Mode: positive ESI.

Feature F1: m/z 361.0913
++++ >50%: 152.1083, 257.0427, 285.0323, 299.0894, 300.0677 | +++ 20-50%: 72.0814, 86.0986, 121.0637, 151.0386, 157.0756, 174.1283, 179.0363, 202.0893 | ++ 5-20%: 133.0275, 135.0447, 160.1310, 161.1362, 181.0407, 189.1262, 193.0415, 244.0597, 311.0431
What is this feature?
By mass alone: 152.1083 C9H14NO+, 72.0814 C4H10N+. RT 863 s.

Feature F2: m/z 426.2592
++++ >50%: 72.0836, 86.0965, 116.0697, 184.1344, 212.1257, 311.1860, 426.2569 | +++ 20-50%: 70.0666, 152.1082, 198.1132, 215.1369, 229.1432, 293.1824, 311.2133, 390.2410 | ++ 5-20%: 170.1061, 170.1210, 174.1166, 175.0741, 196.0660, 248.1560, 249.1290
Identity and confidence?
Neutral losses: 2 H2O to 390.2410. By mass alone: 152.1082 C9H14NO+, 86.0965 C5H12N+. Commonly read as 86.0965 (leucine or isoleucine immonium), though other structures fit. RT 863 s.

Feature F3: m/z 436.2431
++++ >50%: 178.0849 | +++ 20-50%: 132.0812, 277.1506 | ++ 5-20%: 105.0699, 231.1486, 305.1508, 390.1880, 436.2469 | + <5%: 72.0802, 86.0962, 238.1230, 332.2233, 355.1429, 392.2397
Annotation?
By mass alone: 132.0812 C9H10N+, 105.0699 C8H9+. RT 863 s.

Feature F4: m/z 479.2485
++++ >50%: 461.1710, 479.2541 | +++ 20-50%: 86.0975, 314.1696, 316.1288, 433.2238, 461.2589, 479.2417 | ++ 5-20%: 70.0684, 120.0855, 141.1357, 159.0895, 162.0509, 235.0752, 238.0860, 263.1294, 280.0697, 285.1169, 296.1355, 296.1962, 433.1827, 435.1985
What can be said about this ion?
Ion formula probably C23H35N4O7+. Another ion of the same compound would help confirm this. RT 863 s.
Peaks: m/z 86.0975 C5H12N+; m/z 162.0509 C4H8N3O4+; m/z 235.0752 C16H11O2+; m/z 238.0860 C15H12NO2+; m/z 280.0697 C12H12N2O6+•; m/z 296.1962 C15H26N3O3+; m/z 314.1696 C14H24N3O5+; m/z 316.1288 C16H18N3O4+; m/z 433.1827 C21H27N3O7+•; m/z 433.2238 C22H31N3O6+•; m/z 435.1985 C21H29N3O7+•; m/z 479.2541 C23H35N4O7+ (precursor)

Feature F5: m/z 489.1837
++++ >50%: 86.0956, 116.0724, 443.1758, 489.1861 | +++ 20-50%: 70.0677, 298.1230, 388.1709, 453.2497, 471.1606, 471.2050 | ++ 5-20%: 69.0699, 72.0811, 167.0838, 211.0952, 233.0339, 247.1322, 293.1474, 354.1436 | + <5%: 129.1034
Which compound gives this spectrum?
By mass alone: 86.0956 C5H12N+, 72.0811 C4H10N+, 69.0699 C5H9+. Commonly read as 86.0956 (leucine or isoleucine immonium), though other structures fit. RT 863 s.

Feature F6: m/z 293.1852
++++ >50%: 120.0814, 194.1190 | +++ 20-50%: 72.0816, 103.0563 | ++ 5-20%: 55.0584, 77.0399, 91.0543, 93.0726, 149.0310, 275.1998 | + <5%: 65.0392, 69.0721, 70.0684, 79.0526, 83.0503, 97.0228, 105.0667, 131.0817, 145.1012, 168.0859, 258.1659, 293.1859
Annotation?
[M+H]+ of C16H24N2O3; probably CCOC(=O)C(Cc1ccccc1)NC(=O)C(N)C(C)C or a near isomer. RT 864 s.
Peaks: m/z 72.0816 C4H10N+; m/z 91.0543 C7H7+; m/z 120.0814 C8H10N+; m/z 194.1190 C11H16NO2+; m/z 293.1859 C16H25N2O3+ (precursor)
Structure candidates for C16H24N2O3 [M+H]+, most likely first: CCOC(=O)C(Cc1ccccc1)NC(=O)C(N)C(C)C 0.73; none of these 0.27

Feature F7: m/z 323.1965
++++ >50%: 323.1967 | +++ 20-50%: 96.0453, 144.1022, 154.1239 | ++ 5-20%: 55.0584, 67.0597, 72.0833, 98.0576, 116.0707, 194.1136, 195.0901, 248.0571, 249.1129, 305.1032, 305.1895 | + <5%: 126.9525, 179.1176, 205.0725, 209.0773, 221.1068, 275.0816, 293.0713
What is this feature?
C17H27N2O4+; most likely C17H26N2O4 as [M+H]+. No structure assigned. RT 864 s.
Peaks: m/z 96.0453 C5H6NO+; m/z 116.0707 C5H10NO2+; m/z 144.1022 C7H14NO2+; m/z 154.1239 C9H16NO+; m/z 179.1176 C10H15N2O+; m/z 195.0901 C10H13NO3+•; m/z 205.0725 C11H11NO3+•; m/z 221.1068 C15H13N2+; m/z 249.1129 C14H17O4+; m/z 323.1967 C17H27N2O4+ (precursor)

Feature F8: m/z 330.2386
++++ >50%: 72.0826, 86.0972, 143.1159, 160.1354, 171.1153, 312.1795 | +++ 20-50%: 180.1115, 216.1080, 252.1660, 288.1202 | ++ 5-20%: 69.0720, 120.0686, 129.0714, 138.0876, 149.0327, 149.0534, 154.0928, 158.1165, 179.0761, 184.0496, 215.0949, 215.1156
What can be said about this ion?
C16H32N3O4+; most likely C16H31N3O4 as [M+H]+. No structure assigned. RT 864 s.

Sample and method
Source given for the study: vinegar
Acquired on: Agilent 5977B,  TripleTOF5600
Material: commercial vinegar
Title: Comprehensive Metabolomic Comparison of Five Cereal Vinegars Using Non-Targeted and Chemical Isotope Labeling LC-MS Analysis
